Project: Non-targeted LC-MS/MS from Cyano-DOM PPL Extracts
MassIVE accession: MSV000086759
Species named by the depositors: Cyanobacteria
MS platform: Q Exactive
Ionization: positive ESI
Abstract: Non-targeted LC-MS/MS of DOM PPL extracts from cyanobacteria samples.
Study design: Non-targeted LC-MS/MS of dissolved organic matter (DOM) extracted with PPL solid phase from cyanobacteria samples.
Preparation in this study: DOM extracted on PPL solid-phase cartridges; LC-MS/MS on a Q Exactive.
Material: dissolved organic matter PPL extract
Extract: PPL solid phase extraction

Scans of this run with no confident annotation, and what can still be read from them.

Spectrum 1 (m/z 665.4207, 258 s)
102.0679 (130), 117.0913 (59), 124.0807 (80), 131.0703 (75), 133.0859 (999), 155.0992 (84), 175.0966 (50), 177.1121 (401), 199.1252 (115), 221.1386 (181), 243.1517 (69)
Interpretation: Fragments with one fitting formula: 133.0859 C6H13O3+, 131.0703 C6H11O3+, 117.0913 C6H13O2+. Commonly read as 133.0859 (polyethylene glycol unit), though other structures fit. Candidate ion formulas, none certain: C37H62O8P+, score 0.13.

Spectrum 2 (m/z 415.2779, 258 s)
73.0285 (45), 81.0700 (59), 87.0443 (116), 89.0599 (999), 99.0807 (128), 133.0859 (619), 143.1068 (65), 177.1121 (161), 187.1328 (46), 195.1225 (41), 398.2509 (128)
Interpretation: Losses from the precursor: NH3 to 398.2509. Fragments with one fitting formula: 143.1068 C8H15O2+, 133.0859 C6H13O3+, 99.0807 C6H11O+, 89.0599 C4H9O2+, 87.0443 C4H7O2+, 81.0700 C6H9+. Commonly read as 133.0859 (polyethylene glycol unit), 89.0599 (polyethylene glycol unit), though other structures fit.

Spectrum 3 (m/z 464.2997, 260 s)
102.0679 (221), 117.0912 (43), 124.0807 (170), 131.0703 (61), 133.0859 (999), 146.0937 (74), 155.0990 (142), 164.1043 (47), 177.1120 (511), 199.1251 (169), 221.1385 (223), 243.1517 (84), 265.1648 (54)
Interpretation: Fragments with one fitting formula: 133.0859 C6H13O3+, 131.0703 C6H11O3+. Commonly read as 133.0859 (polyethylene glycol unit), though other structures fit.

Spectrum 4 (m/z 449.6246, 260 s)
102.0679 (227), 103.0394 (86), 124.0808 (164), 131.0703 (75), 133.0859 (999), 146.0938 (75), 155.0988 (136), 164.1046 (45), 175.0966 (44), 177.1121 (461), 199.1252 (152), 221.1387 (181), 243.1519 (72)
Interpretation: Fragments with one fitting formula: 133.0859 C6H13O3+, 131.0703 C6H11O3+, 103.0394 C4H7O3+. Commonly read as 133.0859 (polyethylene glycol unit), though other structures fit.

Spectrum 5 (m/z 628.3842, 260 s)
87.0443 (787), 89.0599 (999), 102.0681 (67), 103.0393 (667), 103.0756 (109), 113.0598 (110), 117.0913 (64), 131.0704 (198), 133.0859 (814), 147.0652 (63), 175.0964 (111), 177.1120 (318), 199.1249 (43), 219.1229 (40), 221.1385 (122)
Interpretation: Fragments with one fitting formula: 133.0859 C6H13O3+, 131.0704 C6H11O3+, 117.0913 C6H13O2+, 113.0598 C6H9O2+, 103.0756 C5H11O2+, 103.0393 C4H7O3+, 89.0599 C4H9O2+, 87.0443 C4H7O2+. Commonly read as 133.0859 (polyethylene glycol unit), 89.0599 (polyethylene glycol unit), though other structures fit. Candidate ion formulas, none certain: C36H54NO8+, score 0.24; C29H59NO11P+, score 0.18.

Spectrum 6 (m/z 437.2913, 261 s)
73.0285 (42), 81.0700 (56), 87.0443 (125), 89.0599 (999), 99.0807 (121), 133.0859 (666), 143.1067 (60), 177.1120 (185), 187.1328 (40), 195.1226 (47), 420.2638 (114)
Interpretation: Candidate ion formulas, none certain: C25H41O6+, score 0.85. If C25H41O6+: peaks explained: 195.1226 C8H19O5+, 187.1328 C10H19O3+, 143.1067 C8H15O2+, 99.0807 C6H11O+, 87.0443 C4H7O2+, 81.0700 C6H9+, 73.0285 C3H5O2+.

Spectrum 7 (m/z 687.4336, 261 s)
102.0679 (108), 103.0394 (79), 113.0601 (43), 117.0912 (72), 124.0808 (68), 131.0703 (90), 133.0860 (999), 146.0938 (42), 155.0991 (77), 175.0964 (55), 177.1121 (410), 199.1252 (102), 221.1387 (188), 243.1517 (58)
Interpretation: Fragments with one fitting formula: 133.0860 C6H13O3+, 131.0703 C6H11O3+, 117.0912 C6H13O2+, 103.0394 C4H7O3+. Commonly read as 133.0860 (polyethylene glycol unit), though other structures fit.

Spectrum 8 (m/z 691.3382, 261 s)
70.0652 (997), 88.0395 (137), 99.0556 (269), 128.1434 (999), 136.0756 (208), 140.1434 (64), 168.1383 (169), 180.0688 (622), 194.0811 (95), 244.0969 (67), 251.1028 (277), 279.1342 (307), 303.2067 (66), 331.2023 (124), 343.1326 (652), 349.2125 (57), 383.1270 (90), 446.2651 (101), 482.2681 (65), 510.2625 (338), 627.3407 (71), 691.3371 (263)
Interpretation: Tentatively Microginin 690, CCCCCCCC(N)C(O)C(=O)NC(Cc1ccc(O)cc1)C(=O)N(C)C(CC[S+](C)[O-])C(=O)NC(Cc1ccc(O)cc1)C(=O)O or a related isomer (C34H50N4O9S, [M+H]+). Class: Peptidomimetics. Estimated probability 0.57.
Chance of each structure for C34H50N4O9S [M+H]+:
0.68 Microginin 690, CCCCCCCC(N)C(O)C(=O)NC(Cc1ccc(O)cc1)C(=O)N(C)C(CC[S+](C)[O-])C(=O)NC(Cc1ccc(O)cc1)C(=O)O
0.32 not listed
Peak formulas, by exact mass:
70.0652 C4H8N+
88.0395 C3H6NO2+
99.0556 C4H7N2O+
128.1434 C8H18N+
136.0756 C8H10NO+
140.1434 C9H18N+
168.1383 C10H18NO+
180.0688 C6H14NO3S+
194.0811 C10H12NO3+
251.1028 C12H15N2O4+
279.1342 C14H19N2O4+
303.2067 C18H27N2O2+
331.2023 C19H27N2O3+
349.2125 C19H29N2O4+
383.1270 C17H23N2O6S+
446.2651 C24H36N3O5+
691.3371 C34H51N4O9S+ precursor

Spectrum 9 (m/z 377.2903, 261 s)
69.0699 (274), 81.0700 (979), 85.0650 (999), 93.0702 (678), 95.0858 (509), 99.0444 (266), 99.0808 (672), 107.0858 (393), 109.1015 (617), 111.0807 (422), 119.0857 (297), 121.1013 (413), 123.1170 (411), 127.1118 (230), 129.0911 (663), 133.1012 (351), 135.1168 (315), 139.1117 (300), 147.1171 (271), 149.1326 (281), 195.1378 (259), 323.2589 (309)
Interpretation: Likely formula C20H40O6 ([M+H]+, ion C20H41O6+). Estimated probability 0.82.
Peak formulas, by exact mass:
69.0699 C5H9+
81.0700 C6H9+
85.0650 C5H9O+
93.0702 C7H9+
95.0858 C7H11+
99.0444 C5H7O2+
99.0808 C6H11O+
107.0858 C8H11+
109.1015 C8H13+
111.0807 C7H11O+
119.0857 C9H11+
121.1013 C9H13+
123.1170 C9H15+
127.1118 C8H15O+
129.0911 C7H13O2+
133.1012 C10H13+
135.1168 C10H15+
139.1117 C9H15O+
147.1171 C11H15+
149.1326 C11H17+
195.1378 C12H19O2+ (loss of C8H22O4)
323.2589 C20H35O3+ (loss of 3 H2O)

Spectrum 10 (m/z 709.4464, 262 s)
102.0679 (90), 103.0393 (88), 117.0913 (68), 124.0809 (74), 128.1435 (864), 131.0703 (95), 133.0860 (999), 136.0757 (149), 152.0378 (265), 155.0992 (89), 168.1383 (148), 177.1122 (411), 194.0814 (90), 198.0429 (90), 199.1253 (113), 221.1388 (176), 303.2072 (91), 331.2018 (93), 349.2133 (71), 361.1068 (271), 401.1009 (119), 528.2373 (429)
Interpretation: Fragments with one fitting formula: 168.1383 C10H18NO+, 136.0757 C8H10NO+, 133.0860 C6H13O3+, 131.0703 C6H11O3+, 128.1435 C8H18N+, 117.0913 C6H13O2+, 103.0393 C4H7O3+. Commonly read as 133.0860 (polyethylene glycol unit), though other structures fit.

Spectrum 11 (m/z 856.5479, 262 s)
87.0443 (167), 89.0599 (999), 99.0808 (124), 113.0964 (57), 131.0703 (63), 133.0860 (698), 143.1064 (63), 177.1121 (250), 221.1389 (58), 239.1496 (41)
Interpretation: Ion formula probably C38H82NO19+. Class: Organooxygen compounds. Estimated probability 0.66.
Chance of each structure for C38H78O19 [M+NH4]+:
0.08 CCC(CO)(COCCOCCOCCOCCOCCOCCOCCOCCO)COCCOCCOCCOCCOCCOCCOCCOCCO (in silico)
0.04 OCCOCCOCCOCCOCCOCCOCCOCCOCCCCOCCOCCOCCOCCOCCOCCOCCOCCOCCO
0.88 not listed
Peak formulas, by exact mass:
87.0443 C4H7O2+
89.0599 C4H9O2+
99.0808 C6H11O+
113.0964 C7H13O+
131.0703 C6H11O3+
133.0860 C6H13O3+
143.1064 C8H15O2+
177.1121 C8H17O4+
221.1389 C10H21O5+
239.1496 C10H23O6+

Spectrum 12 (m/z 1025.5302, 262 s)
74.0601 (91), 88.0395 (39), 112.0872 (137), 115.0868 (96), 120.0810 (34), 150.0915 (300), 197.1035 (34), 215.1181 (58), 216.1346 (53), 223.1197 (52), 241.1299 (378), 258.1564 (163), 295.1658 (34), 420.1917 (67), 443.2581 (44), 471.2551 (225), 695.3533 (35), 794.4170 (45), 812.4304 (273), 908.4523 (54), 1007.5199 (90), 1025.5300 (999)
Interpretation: Losses from the precursor: H2O to 1007.5199. Fragments with one fitting formula: 150.0915 C9H12NO+, 120.0810 C8H10N+, 115.0868 C5H11N2O+, 112.0872 C5H10N3+, 88.0395 C3H6NO2+, 74.0601 C3H8NO+.

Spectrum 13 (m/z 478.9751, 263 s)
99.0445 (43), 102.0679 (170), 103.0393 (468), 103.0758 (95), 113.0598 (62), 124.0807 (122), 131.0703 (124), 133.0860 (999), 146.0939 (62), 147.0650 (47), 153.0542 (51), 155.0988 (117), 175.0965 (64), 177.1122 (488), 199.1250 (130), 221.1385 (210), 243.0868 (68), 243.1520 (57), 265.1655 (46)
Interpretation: Fragments with one fitting formula: 133.0860 C6H13O3+, 131.0703 C6H11O3+, 113.0598 C6H9O2+, 103.0758 C5H11O2+, 103.0393 C4H7O3+. Commonly read as 133.0860 (polyethylene glycol unit), though other structures fit.

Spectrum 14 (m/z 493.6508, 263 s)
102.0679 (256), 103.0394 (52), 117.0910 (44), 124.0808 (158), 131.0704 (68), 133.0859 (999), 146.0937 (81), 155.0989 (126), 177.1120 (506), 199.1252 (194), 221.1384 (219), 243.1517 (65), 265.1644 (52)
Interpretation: Fragments with one fitting formula: 133.0859 C6H13O3+, 131.0704 C6H11O3+, 103.0394 C4H7O3+. Commonly read as 133.0859 (polyethylene glycol unit), though other structures fit.

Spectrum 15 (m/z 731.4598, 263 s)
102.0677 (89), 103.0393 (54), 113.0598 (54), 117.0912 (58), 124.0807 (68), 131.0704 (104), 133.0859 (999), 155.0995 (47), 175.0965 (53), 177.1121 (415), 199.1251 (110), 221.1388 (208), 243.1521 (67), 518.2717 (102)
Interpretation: Fragments with one fitting formula: 133.0859 C6H13O3+, 131.0704 C6H11O3+, 117.0912 C6H13O2+, 113.0598 C6H9O2+, 103.0393 C4H7O3+. Commonly read as 133.0859 (polyethylene glycol unit), though other structures fit.

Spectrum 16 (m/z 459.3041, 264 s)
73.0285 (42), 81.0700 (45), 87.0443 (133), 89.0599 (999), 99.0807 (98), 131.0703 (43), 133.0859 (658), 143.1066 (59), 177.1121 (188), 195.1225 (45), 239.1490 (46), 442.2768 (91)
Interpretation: Fragments with one fitting formula: 143.1066 C8H15O2+, 133.0859 C6H13O3+, 99.0807 C6H11O+, 89.0599 C4H9O2+, 87.0443 C4H7O2+. Commonly read as 133.0859 (polyethylene glycol unit), 89.0599 (polyethylene glycol unit), though other structures fit.

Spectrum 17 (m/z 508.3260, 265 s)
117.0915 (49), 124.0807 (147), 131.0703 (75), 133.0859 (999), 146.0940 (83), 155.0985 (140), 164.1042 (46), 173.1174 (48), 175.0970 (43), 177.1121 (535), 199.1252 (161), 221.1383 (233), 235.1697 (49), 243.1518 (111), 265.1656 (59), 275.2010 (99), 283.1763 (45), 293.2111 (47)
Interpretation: Fragments with one fitting formula: 133.0859 C6H13O3+, 131.0703 C6H11O3+. Commonly read as 133.0859 (polyethylene glycol unit), though other structures fit.

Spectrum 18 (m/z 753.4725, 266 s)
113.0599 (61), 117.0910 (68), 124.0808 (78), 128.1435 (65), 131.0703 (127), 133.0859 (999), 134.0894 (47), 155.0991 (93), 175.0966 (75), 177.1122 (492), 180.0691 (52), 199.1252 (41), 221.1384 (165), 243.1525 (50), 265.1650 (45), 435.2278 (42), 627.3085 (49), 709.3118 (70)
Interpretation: Fragments with one fitting formula: 133.0859 C6H13O3+, 131.0703 C6H11O3+, 128.1435 C8H18N+, 117.0910 C6H13O2+, 113.0599 C6H9O2+. Commonly read as 133.0859 (polyethylene glycol unit), though other structures fit.

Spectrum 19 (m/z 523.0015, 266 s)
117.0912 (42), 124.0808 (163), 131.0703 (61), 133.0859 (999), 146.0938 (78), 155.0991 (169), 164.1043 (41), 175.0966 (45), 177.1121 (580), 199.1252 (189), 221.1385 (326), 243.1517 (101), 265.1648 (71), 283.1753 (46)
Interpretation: Fragments with one fitting formula: 133.0859 C6H13O3+, 131.0703 C6H11O3+. Commonly read as 133.0859 (polyethylene glycol unit), though other structures fit.

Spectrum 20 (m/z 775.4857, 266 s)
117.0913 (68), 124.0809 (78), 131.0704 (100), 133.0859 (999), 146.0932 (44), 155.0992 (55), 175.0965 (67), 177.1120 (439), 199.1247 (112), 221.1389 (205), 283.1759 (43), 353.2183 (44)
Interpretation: Fragments with one fitting formula: 133.0859 C6H13O3+, 131.0704 C6H11O3+, 117.0913 C6H13O2+. Commonly read as 133.0859 (polyethylene glycol unit), though other structures fit.

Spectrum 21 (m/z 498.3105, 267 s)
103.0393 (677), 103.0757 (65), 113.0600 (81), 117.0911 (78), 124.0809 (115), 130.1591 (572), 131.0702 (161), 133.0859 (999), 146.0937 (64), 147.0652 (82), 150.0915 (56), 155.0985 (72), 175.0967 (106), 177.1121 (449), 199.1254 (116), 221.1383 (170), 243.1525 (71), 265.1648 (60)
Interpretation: Fragments with one fitting formula: 150.0915 C9H12NO+, 133.0859 C6H13O3+, 131.0702 C6H11O3+, 130.1591 C8H20N+, 117.0911 C6H13O2+, 113.0600 C6H9O2+, 103.0757 C5H11O2+, 103.0393 C4H7O3+. Commonly read as 133.0859 (polyethylene glycol unit), though other structures fit. Candidate ion formulas, none certain: C23H50NO6P2+, score 0.10.

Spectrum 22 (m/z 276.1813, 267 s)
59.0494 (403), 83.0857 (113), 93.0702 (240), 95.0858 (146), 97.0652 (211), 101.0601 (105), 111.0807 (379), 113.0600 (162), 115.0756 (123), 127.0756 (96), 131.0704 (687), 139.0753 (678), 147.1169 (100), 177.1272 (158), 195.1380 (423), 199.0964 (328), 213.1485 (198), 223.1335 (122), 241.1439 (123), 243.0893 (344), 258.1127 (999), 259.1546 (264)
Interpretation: Likely formula C13H22O5 ([M+NH4]+, ion C13H26NO5+). Estimated probability 0.92.
Peak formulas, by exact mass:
59.0494 C3H7O+
83.0857 C6H11+ (loss of C7H15NO5)
93.0702 C7H9+ (loss of C6H17NO5)
95.0858 C7H11+ (loss of C6H15NO5)
97.0652 C6H9O+ (loss of C7H17NO4)
101.0601 C5H9O2+ (loss of C8H17NO3)
111.0807 C7H11O+ (loss of C6H15NO4)
113.0600 C6H9O2+ (loss of C7H17NO3)
115.0756 C6H11O2+ (loss of C7H15NO3)
127.0756 C7H11O2+ (loss of C6H15NO3)
131.0704 C6H11O3+ (loss of C7H15NO2)
139.0753 C8H11O2+ (loss of C5H15NO3)
147.1169 C11H15+ (loss of C2H11NO5)
177.1272 C12H17O+ (loss of CH9NO4)
195.1380 C12H19O2+ (loss of CH7NO3)
199.0964 C10H15O4+ (loss of C3H11NO)
213.1485 C12H21O3+ (loss of CH5NO2)
223.1335 C13H19O3+ (loss of 2 H2O + NH3)
241.1439 C13H21O4+ (loss of H2O + NH3)
259.1546 C13H23O5+ (loss of NH3)
